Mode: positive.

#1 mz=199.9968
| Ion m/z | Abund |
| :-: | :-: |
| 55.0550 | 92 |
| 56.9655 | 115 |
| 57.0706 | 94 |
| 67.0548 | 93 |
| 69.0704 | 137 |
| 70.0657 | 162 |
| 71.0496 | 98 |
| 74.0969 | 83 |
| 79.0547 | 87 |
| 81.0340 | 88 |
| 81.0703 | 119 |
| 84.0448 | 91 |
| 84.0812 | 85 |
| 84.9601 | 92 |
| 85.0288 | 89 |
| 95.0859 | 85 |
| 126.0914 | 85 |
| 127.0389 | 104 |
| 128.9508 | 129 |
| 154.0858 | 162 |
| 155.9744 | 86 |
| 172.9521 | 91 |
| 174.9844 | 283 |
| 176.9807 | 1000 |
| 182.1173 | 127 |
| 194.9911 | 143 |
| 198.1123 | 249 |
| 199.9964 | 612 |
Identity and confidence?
Likely iron adduct ion: FeC2H9N4O2Na+. This scan alone may not settle the call. (p = 0.91). RT 1.7 min.

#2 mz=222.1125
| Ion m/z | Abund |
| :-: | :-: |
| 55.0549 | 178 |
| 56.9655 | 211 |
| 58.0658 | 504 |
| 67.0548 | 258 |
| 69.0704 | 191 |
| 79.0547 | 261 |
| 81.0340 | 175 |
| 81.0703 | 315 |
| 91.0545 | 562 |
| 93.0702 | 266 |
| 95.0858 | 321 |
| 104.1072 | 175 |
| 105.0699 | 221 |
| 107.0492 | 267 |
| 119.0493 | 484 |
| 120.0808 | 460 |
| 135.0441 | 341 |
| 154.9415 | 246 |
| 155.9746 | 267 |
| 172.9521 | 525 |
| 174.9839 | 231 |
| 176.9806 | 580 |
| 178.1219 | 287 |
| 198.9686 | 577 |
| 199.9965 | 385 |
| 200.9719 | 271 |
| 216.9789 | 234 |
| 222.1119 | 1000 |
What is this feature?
Precursor loses C5H7NO3 to 93.0702. Ion formula C12H16NO3+; adduct and structure open. This scan alone may not settle the call. (p = 0.95). RT 1.7 min.

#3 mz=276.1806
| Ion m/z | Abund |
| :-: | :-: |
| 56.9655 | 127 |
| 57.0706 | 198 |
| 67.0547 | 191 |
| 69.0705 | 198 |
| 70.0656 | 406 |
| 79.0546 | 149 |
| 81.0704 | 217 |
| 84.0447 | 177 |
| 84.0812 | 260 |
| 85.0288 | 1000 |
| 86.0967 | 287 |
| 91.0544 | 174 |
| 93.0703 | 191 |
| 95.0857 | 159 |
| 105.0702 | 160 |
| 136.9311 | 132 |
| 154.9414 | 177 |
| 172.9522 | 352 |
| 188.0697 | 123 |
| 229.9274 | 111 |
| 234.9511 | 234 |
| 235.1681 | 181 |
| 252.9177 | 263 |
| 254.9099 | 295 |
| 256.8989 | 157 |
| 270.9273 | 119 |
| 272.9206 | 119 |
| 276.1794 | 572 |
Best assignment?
Tentatively the lipid CAR 6:0;O (C13H25NO5, [M+H]+). (p = 0.58). RT 1.7 min.

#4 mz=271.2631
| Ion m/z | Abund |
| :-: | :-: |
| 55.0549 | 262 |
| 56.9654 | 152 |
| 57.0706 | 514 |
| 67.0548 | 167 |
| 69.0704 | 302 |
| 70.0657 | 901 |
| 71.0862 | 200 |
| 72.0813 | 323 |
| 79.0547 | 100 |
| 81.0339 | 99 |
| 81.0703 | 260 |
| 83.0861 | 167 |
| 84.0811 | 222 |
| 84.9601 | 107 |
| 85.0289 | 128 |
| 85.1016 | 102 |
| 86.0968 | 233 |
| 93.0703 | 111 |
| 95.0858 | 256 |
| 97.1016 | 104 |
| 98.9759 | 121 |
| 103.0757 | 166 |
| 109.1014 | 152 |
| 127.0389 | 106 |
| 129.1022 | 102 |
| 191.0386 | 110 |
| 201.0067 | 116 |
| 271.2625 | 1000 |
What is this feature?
Fragments with one fitting formula: 70.0657 C4H8N+, 69.0704 C5H9+, 57.0706 C4H9+. Commonly read as 70.0657 (proline immonium), though other structures fit. RT 1.6 min.

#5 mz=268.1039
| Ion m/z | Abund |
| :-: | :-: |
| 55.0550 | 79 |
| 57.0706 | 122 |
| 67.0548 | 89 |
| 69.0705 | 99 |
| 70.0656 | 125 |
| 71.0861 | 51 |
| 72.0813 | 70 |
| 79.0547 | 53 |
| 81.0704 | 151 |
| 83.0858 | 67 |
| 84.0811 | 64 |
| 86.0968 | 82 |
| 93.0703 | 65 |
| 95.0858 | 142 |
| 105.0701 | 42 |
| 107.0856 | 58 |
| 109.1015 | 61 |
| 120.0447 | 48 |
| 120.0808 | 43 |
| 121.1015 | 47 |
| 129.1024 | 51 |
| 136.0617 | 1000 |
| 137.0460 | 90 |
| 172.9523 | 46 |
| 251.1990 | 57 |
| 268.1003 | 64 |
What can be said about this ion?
Precursor loses C5H8O4 to 136.0617. Tentatively Adenosine, Nc1ncnc2c1ncn2C1OC(CO)C(O)C1O or a related isomer (C10H13N5O4, [M+H]+). (p = 0.58). RT 1.7 min.
Structure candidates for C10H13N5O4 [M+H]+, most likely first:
  Adenosine, Nc1ncnc2c1ncn2C1OC(CO)C(O)C1O: 0.28
  2-(hydroxymethyl)-5-(2-imino-1H-purin-9-yl)oxolane-3,4-diol, N=c1nc2c(c[nH]1)ncn2C1OC(CO)C(O)C1O: 0.05
  other: 0.67

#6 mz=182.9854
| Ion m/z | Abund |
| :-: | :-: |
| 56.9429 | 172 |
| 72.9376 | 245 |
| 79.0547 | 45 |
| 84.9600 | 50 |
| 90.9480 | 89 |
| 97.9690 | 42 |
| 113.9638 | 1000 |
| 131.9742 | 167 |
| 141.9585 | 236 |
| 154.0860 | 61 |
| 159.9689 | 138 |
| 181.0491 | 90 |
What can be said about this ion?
Likely iron adduct ion: FeC5H7N2O2+. (p = 0.76). RT 1.6 min.

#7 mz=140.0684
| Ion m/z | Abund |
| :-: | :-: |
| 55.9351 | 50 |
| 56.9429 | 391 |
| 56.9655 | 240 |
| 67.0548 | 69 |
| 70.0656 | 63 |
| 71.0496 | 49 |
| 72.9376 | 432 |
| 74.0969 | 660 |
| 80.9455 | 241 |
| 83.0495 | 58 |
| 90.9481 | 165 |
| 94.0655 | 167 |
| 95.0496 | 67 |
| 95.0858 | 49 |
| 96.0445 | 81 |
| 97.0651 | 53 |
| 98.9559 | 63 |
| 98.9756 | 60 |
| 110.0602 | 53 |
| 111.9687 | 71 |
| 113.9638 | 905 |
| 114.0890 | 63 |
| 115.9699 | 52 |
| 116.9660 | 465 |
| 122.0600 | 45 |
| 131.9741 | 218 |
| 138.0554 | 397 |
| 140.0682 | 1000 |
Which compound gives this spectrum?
Likely inorganic or metal-containing ion. This scan alone may not settle the call. (p = 0.78). RT 1.7 min.

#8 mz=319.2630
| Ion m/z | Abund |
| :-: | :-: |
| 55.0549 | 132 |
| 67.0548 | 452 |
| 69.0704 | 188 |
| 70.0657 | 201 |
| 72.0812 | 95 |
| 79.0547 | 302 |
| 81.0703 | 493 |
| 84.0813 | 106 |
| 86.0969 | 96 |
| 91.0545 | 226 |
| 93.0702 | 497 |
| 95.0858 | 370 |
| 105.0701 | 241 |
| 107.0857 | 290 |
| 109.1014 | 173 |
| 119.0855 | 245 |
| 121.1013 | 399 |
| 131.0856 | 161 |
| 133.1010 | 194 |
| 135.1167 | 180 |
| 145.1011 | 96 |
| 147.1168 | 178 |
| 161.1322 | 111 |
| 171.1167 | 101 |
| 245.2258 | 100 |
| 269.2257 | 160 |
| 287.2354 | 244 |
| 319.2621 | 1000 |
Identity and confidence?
Fragments with one fitting formula: 93.0702 C7H9+, 81.0703 C6H9+, 67.0548 C5H7+. RT 1.7 min.

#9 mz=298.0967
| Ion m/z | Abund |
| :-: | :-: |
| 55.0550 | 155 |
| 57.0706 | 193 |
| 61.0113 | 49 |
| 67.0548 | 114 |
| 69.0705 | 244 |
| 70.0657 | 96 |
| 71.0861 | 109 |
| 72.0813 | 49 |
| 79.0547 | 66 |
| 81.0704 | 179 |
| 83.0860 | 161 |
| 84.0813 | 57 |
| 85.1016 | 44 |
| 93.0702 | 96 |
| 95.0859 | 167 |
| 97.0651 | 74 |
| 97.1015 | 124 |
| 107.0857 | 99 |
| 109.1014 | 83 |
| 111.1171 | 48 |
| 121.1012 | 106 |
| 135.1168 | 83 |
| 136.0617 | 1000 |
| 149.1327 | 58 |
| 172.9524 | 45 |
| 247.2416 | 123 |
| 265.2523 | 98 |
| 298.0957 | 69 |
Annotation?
[M+H]+ of C11H15N5O3S, probably 5'-methylthioadenosine, CSCC1OC(n2cnc3c(N)ncnc32)C(O)C1O. Likely class: 5'-deoxyribonucleosides. (p = 0.80). RT 1.6 min.
Structure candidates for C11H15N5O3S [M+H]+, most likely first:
  5'-methylthioadenosine, CSCC1OC(n2cnc3c(N)ncnc32)C(O)C1O: 0.80
  other: 0.20

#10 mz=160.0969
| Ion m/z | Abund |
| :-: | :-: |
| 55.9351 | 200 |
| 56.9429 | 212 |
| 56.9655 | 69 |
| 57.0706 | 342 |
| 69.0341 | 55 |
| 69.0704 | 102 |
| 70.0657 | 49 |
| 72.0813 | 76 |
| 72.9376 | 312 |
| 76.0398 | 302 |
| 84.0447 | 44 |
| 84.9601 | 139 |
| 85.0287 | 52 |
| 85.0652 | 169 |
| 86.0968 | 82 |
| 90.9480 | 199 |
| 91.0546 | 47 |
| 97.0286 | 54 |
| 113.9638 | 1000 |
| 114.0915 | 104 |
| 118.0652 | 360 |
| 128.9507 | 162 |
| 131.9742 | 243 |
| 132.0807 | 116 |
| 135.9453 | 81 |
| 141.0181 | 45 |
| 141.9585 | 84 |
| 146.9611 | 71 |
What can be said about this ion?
Precursor loses CH2O2 to 114.0915, C2H5NO2 to 85.0652. C7H14NO3+; most likely C7H13NO3 as [M+H]+. No structure assigned. Much of the strong signal is not assigned to this ion. RT 1.6 min.

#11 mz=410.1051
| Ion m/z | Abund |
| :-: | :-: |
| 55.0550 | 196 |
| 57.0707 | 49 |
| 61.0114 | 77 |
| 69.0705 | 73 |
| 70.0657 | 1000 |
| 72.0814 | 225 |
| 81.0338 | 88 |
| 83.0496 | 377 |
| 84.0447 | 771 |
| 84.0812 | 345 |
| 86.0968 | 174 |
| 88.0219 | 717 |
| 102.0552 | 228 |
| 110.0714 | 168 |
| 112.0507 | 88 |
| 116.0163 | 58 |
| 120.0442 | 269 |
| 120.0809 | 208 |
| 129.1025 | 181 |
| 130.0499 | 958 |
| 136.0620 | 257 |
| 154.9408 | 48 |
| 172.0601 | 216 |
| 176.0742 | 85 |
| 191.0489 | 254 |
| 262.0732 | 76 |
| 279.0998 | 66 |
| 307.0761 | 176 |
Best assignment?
C14H24N3O7S2+; most likely C14H23N3O7S2 as [M+H]+. No structure assigned. (p = 0.80). RT 1.7 min.
Structure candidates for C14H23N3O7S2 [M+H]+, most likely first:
  CSCSCC(NC(=O)CCC(NC(C)=O)C(=O)O)C(=O)NCC(=O)O (in silico): 0.13
  CSCSCC(NC(=O)C(CCC(=O)O)NC(C)=O)C(=O)NCC(=O)O: 0.08
  CSSCCC(NC(=O)CCC(NC(C)=O)C(=O)O)C(=O)NCC(=O)O (in silico): 0.03
  other: 0.76

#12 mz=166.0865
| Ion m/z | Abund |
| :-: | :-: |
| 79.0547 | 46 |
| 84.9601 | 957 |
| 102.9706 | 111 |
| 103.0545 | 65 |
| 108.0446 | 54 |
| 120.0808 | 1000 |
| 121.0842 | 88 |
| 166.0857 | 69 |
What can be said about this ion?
Precursor loses CH2O2 to 120.0808. Ion formula C9H12NO2+; adduct and structure open. Possibly formed in the source. Much of the strong signal is not assigned to this ion. RT 1.6 min.

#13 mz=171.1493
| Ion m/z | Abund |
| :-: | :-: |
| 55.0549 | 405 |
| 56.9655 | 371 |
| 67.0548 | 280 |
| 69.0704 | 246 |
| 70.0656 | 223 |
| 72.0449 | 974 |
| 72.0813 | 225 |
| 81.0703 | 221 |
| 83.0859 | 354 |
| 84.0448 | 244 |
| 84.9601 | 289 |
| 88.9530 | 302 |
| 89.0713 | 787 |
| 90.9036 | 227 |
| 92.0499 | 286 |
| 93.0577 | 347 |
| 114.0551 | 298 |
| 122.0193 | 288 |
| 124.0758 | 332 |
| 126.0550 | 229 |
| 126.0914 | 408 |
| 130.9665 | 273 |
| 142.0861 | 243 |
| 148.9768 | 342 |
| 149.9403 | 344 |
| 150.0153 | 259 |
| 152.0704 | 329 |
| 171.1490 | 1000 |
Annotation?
Precursor loses C2H7N to 126.0914. Ion formula probably C9H19N2O+. (p = 0.69). RT 1.6 min.

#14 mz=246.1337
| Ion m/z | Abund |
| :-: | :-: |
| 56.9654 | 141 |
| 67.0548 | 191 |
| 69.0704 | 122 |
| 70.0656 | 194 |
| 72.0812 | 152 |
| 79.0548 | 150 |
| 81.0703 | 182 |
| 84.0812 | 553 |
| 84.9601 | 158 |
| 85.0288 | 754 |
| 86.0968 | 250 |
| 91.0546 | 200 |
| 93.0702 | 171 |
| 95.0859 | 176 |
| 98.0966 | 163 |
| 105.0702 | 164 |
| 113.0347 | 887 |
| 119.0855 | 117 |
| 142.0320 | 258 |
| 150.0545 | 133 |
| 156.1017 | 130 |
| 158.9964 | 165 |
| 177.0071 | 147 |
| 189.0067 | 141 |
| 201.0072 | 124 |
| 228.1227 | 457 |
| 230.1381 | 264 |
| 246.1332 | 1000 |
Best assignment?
Precursor loses C6H10O5 to 84.0812. Ion formula probably C11H20NO5+. Another ion of the same compound would help confirm this. (p = 0.83). RT 1.6 min.

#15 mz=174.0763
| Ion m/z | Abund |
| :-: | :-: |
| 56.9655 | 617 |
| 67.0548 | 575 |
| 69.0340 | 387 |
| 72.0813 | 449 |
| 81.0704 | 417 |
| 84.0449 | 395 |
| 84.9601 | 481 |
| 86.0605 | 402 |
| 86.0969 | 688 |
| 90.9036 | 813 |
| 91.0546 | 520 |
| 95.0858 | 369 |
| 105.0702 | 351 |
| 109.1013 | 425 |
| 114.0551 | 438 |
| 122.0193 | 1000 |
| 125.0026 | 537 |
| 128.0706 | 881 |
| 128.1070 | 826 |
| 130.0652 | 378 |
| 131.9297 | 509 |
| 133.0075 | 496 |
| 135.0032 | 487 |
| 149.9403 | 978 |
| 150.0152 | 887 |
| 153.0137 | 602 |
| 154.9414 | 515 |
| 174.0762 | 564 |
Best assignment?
Precursor loses CH2O2 to 128.0706, C2H4O2 to 114.0551. Ion formula probably C7H12NO4+. This scan alone may not settle the call. Much of the strong signal is not assigned to this ion. RT 1.6 min.

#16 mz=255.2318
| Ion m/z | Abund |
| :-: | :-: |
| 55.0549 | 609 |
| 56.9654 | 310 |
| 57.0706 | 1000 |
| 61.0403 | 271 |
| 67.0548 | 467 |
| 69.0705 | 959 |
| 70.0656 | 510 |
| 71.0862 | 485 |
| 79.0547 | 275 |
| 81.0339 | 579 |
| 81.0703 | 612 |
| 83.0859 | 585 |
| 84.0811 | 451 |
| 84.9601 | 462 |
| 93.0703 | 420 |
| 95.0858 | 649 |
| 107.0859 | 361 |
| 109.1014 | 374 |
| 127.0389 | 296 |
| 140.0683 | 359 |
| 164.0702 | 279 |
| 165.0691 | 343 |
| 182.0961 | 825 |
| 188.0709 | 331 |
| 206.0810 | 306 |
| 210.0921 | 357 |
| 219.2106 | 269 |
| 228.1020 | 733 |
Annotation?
Precursor loses 2 H2O to 219.2106. Fragments with one fitting formula: 95.0858 C7H11+, 69.0705 C5H9+, 57.0706 C4H9+. RT 1.7 min.

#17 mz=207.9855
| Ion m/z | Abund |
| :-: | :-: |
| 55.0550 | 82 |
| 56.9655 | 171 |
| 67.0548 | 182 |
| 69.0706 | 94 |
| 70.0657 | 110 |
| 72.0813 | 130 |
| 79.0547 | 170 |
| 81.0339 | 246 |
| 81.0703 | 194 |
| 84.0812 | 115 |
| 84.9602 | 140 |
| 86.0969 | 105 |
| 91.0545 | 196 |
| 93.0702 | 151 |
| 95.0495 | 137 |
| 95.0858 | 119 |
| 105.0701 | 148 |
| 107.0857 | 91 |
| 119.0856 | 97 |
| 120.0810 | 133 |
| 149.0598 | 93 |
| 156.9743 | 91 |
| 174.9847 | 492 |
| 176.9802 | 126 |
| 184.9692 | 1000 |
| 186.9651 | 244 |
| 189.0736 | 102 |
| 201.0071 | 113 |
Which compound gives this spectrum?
Unassigned. RT 1.6 min.

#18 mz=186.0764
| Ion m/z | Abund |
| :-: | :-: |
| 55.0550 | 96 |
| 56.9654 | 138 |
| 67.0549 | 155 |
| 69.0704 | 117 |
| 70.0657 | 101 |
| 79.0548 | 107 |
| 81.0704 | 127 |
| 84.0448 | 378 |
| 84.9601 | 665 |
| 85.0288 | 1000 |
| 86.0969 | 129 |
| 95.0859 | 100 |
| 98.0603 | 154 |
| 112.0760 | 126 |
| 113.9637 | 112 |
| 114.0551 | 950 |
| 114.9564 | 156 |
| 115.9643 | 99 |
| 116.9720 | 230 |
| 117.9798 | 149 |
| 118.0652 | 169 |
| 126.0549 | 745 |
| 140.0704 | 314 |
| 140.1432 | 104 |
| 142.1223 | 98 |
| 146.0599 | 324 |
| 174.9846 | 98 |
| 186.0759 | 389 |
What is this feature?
Precursor loses CH2O2 to 140.0704, C2H4O2 to 126.0549, C2H2O3 to 112.0760. Ion formula probably C8H12NO4+. (p = 0.67). RT 1.7 min.

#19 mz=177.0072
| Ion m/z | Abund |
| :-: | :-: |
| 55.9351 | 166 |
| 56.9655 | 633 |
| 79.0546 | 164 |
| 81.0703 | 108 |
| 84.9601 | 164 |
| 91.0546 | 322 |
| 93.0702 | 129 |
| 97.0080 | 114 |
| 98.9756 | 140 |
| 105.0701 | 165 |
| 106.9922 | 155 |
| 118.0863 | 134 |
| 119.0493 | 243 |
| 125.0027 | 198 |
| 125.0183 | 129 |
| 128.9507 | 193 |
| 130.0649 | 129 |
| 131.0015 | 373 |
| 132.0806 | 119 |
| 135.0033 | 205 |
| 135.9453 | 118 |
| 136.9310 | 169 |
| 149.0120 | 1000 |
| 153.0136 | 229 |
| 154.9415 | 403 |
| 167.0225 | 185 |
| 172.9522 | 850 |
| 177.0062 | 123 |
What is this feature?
Likely iron adduct ion: FeC2H9N4O2+. (p = 0.94). RT 1.6 min.

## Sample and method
Organism or sample type: Mus musculus
Acquired on: Q Exactive Plus
Sample metadata: material: liver; treatment: uninfected, no treatment; time: 17 days after infection; strain: C3H/HeJ; method: C8 column, positive mode, Q Exactive Plus; health: healthy
Project: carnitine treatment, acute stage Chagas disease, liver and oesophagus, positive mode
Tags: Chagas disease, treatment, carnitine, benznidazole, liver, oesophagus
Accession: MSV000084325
